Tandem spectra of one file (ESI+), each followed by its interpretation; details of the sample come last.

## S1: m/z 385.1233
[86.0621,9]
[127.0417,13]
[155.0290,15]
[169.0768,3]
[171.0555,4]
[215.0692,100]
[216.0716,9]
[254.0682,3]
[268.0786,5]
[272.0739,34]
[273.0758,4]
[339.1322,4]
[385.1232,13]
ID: Formula candidates: C16H21N2O9+ (83% of fragment height). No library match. RT 2.4 min.

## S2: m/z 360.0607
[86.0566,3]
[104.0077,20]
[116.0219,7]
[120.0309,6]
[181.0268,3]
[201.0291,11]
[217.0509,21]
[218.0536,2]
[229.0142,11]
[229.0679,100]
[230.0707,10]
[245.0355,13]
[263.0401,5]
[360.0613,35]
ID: No confident formula. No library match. RT 2.4 min.

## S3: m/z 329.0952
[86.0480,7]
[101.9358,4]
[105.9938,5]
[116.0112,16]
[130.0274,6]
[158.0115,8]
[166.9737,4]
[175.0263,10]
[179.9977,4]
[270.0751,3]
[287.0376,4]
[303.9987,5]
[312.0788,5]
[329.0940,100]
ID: No confident formula. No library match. RT 3.0 min.

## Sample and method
Study organism: Homo sapiens
Instrument: maXis
Preparation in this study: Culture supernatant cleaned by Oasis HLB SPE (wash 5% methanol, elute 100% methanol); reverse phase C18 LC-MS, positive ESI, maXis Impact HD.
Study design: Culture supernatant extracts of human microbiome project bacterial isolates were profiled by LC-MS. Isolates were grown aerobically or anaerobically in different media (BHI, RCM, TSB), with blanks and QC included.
Sample metadata: method: C18 reverse phase, positive ESI, maXis Impact HD; extract: SPE, 100% methanol elution; material: culture supernatant; setting: aerobic; strain: Staphylococcus epidermidis NIH05001; medium: tryptic soy broth
Dataset: HMP cultures full set
